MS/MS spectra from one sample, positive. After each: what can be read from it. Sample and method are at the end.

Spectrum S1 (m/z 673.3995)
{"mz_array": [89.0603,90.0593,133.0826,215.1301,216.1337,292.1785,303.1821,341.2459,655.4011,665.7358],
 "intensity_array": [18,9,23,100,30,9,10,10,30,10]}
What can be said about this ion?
Best ion formula, uncertain: C31H61O15+. This scan alone may not settle the call. Much of the strong signal is not assigned to this ion. Elutes at 245 s.

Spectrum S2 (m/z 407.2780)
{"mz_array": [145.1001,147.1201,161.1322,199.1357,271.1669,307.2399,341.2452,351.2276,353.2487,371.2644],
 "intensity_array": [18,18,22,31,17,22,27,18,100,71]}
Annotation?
Best ion formula, uncertain: C24H39O5+. Elutes at 242 s.

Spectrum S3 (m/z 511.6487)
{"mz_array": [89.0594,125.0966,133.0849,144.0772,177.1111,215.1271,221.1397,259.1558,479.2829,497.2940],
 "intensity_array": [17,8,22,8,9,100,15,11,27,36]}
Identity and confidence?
Fragments with one fitting formula: 125.0966 C8H13O+, 89.0594 C4H9O2+. Possible markers: 89.0594 (polyethylene glycol unit). No formula scored well. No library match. Elutes at 234 s.

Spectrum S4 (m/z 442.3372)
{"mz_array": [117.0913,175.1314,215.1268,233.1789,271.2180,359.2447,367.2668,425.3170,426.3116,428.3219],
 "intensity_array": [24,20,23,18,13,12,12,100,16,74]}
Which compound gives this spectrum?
Best ion formula, uncertain: C21H48NO8+. This scan alone may not settle the call. Elutes at 250 s.

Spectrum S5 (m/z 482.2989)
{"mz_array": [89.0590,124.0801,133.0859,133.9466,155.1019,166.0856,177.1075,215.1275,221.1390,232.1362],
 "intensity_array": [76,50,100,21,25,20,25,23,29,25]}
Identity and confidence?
Fragments with one fitting formula: 89.0590 C4H9O2+. Possible markers: 89.0590 (polyethylene glycol unit). No formula scored well. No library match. Elutes at 232 s.

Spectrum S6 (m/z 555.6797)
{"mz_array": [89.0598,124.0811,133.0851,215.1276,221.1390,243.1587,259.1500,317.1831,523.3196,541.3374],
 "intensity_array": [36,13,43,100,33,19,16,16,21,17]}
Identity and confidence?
Fragments with one fitting formula: 89.0598 C4H9O2+. Possible markers: 89.0598 (polyethylene glycol unit). No formula scored well. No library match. Elutes at 239 s.

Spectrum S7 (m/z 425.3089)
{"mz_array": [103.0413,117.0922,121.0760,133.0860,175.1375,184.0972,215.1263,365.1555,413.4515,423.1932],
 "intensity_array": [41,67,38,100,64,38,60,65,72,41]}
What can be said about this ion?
Best ion formula, uncertain: C21H45O8+. This scan alone may not settle the call. Elutes at 252 s.

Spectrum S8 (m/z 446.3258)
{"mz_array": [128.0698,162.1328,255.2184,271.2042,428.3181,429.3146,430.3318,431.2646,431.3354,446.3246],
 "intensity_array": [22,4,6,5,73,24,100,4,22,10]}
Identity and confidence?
Composition C27H44NO4+; not identified further. This scan alone may not settle the call. Elutes at 243 s.

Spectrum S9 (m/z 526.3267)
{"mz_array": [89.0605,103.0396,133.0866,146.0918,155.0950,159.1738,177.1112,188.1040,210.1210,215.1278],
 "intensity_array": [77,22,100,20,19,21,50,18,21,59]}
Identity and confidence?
Fragments with one fitting formula: 159.1738 C10H23O+, 146.0918 C5H12N3O2+, 103.0396 C4H7O3+, 89.0605 C4H9O2+. Possible markers: 89.0605 (polyethylene glycol unit). No formula scored well. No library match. Elutes at 236 s.

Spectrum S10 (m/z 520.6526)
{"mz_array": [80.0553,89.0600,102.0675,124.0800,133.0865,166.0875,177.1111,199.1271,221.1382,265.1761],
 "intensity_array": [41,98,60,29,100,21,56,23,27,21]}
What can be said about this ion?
Fragments with one fitting formula: 89.0600 C4H9O2+. Possible markers: 89.0600 (polyethylene glycol unit). No formula scored well. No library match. Elutes at 236 s.

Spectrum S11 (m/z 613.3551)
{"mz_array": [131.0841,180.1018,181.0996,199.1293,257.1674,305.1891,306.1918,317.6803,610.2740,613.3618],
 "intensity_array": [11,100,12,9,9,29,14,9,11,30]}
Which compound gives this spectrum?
Best ion formula, uncertain: C33H49N4O7+. This scan alone may not settle the call. Estimated probability 0.72. Elutes at 250 s.
Annotated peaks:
180.1018: C10H14NO2+
305.1891: C22H25O+
613.3618: C33H49N4O7+ precursor

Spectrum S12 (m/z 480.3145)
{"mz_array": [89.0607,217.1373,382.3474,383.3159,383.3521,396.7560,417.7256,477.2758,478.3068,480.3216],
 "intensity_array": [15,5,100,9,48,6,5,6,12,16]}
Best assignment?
Best ion formula, uncertain: C27H46NO4S+. Class: Steroids and steroid derivatives. This scan alone may not settle the call. Estimated probability 0.73. Elutes at 245 s.
Annotated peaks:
382.3474: C27H44N+ loss of H2O4S
383.3159: C23H43O4+ loss of C4H3NS

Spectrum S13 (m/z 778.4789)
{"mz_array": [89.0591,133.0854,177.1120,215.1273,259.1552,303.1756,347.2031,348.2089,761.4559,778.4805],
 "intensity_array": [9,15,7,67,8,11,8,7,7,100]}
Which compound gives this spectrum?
C35H72NO17+; most likely C35H68O17 as [M+NH4]+. No structure assigned. This scan alone may not settle the call. Estimated probability 0.87. Elutes at 249 s.
Annotated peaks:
89.0591: C4H9O2+
177.1120: C8H17O4+
215.1273: C11H19O4+
259.1552: C16H21NO2+•
303.1756: C22H23O+
348.2089: C24H28O2+•
761.4559: C35H69O17+ loss of NH3
778.4805: C35H72NO17+ precursor
Possible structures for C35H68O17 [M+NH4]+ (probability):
O=C(O)CCCCCCCC(=O)OCCOCCOCCOCCOCCOCCOCCOCCOCCOCCOCCOCCOCCO (in silico): 16%
something else: 84%

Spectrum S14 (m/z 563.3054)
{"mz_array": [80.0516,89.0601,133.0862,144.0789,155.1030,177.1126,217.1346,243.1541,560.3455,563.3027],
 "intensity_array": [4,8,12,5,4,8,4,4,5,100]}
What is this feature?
Best ion formula, uncertain: C25H48NaO12+. Another ion of the same compound would help confirm this. Elutes at 238 s.

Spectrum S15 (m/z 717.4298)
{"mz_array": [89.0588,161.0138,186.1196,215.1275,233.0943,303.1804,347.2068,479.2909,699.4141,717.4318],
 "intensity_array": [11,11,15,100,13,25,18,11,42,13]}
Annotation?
Fragments with one fitting formula: 89.0588 C4H9O2+. No formula scored well. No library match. Elutes at 246 s.

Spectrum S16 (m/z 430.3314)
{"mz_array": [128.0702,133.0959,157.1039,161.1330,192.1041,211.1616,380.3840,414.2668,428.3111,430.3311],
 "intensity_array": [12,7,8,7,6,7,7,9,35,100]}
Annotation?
Best ion formula, uncertain: C27H44NO3+. Elutes at 242 s.

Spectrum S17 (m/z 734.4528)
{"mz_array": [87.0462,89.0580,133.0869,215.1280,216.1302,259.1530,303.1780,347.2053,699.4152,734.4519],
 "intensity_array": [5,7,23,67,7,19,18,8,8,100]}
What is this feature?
C33H68NO16+; most likely C33H64O16 as [M+NH4]+. No structure assigned. Estimated probability 0.82. Elutes at 246 s.
Annotated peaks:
215.1280: C11H19O4+
259.1530: C13H23O5+
303.1780: C15H27O6+
347.2053: C17H31O7+
699.4152: C33H63O15+ loss of H2O + NH3
734.4519: C33H68NO16+ precursor

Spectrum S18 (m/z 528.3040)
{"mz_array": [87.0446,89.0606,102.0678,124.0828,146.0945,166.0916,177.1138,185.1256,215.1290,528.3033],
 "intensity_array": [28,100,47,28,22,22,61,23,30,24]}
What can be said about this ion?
Fragments with one fitting formula: 87.0446 C4H7O2+. No formula scored well. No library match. Elutes at 237 s.

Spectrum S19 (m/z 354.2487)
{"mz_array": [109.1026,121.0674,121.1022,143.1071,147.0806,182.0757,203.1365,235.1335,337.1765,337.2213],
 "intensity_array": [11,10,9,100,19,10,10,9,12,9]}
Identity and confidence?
C16H36NO7+; most likely C16H32O7 as [M+NH4]+. No structure assigned. This scan alone may not settle the call. Estimated probability 0.76. Elutes at 253 s.
Annotated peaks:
143.1071: C8H15O2+
147.0806: C10H11O+
337.2213: C16H33O7+ loss of NH3

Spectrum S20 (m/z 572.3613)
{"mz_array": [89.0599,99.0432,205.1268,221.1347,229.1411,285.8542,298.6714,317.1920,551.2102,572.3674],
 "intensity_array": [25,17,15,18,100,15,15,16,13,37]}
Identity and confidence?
Best ion formula, uncertain: C26H54NO12+. This scan alone may not settle the call. Much of the strong signal is not assigned to this ion. Elutes at 253 s.

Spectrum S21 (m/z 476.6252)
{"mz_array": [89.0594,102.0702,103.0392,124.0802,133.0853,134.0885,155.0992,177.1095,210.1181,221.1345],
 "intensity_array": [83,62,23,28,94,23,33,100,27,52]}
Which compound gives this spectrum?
Fragments with one fitting formula: 103.0392 C4H7O3+, 89.0594 C4H9O2+. Possible markers: 89.0594 (polyethylene glycol unit). No formula scored well. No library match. Elutes at 232 s.

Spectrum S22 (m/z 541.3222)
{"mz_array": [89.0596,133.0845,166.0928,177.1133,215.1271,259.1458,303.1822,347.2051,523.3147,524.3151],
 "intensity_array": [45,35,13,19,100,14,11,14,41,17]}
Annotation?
C25H49O12+; most likely C25H48O12 as [M+H]+. No structure assigned. This scan alone may not settle the call. Estimated probability 0.89. Elutes at 237 s.
Annotated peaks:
89.0596: C4H9O2+
215.1271: C11H19O4+
347.2051: C17H31O7+
Possible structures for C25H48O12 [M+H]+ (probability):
O=C(O)CCCCCCCC(=O)OCCOCCOCCOCCOCCOCCOCCOCCO (in silico): 15%
something else: 85%

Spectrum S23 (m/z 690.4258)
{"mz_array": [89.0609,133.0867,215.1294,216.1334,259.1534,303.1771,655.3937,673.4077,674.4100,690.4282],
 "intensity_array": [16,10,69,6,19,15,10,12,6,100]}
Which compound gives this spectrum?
Best ion formula, uncertain: C31H64NO15+. Another ion of the same compound would help confirm this. Estimated probability 0.73. Elutes at 245 s.
Annotated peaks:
215.1294: C14H17NO+•
259.1534: C13H23O5+
690.4282: C31H64NO15+ precursor

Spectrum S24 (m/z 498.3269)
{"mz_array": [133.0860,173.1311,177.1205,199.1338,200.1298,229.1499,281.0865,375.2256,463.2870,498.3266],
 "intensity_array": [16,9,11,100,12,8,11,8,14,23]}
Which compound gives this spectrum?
Best ion formula, uncertain: C23H48NO10+. This scan alone may not settle the call. Elutes at 248 s.

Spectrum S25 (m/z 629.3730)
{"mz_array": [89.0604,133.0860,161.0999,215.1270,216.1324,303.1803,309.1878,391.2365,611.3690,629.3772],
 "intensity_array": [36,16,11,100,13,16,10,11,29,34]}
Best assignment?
Best ion formula, uncertain: C29H57O14+. This scan alone may not settle the call. Estimated probability 0.73. Elutes at 241 s.
Annotated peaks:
89.0604: C4H9O2+
215.1270: C11H19O4+
303.1803: C15H27O6+
629.3772: C29H57O14+ precursor
Possible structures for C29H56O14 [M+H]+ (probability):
C#CCOCCOCCOCCOCCOCCOCCOCCOCCOCCOCCOCCOCCOCCO: 24%
something else: 76%

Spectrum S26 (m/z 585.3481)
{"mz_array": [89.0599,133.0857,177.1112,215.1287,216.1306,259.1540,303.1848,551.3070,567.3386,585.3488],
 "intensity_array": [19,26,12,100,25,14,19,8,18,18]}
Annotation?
Best ion formula, uncertain: C27H53O13+. This scan alone may not settle the call. Elutes at 239 s.

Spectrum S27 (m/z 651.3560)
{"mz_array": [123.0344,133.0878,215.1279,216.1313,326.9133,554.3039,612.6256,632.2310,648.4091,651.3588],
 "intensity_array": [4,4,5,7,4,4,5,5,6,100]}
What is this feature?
Composition C29H56NaO14+; not identified further. Another ion of the same compound would help confirm this. Elutes at 243 s.

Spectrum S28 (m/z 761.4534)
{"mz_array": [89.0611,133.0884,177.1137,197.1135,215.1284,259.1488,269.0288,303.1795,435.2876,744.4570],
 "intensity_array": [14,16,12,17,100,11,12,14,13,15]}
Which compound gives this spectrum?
C35H69O17+; most likely C35H68O17 as [M+H]+. No structure assigned. This scan alone may not settle the call. Estimated probability 0.86. Elutes at 248 s.
Annotated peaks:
215.1284: C11H19O4+
259.1488: C20H19+
269.0288: C11H9O8+
303.1795: C15H27O6+
Possible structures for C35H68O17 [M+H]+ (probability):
O=C(O)CCCCCCCC(=O)OCCOCCOCCOCCOCCOCCOCCOCCOCCOCCOCCOCCOCCO (in silico): 15%
something else: 85%

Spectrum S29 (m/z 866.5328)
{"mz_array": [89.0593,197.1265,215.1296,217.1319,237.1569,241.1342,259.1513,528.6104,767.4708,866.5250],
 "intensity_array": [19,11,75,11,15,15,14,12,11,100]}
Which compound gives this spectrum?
Best ion formula, uncertain: C39H80NO19+. This scan alone may not settle the call. Estimated probability 0.79. Elutes at 251 s.
Annotated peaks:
89.0593: C4H9O2+
215.1296: C14H17NO+•
866.5250: C39H80NO19+ precursor

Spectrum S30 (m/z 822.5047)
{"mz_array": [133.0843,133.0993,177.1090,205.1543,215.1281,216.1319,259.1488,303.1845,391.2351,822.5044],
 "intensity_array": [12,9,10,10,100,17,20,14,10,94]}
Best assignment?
C37H76NO18+; most likely C37H72O18 as [M+NH4]+. No structure assigned. This scan alone may not settle the call. Estimated probability 0.86. Elutes at 251 s.
Annotated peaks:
215.1281: C11H19O4+
259.1488: C20H19+
391.2351: C22H33NO5+•
822.5044: C37H76NO18+ precursor
Possible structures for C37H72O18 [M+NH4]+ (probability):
O=C(O)CCCCCCCC(=O)OCCOCCOCCOCCOCCOCCOCCOCCOCCOCCOCCOCCOCCOCCO (in silico): 16%
something else: 84%

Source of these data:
Organism or sample type: Homo sapiens
Acquired on: maXis impact HD
Extract: 90% ethanol-water
Material: stool (fecal swab)
Method: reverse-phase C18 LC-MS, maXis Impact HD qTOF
Study: American Gut Phase 1 - Metabolomics
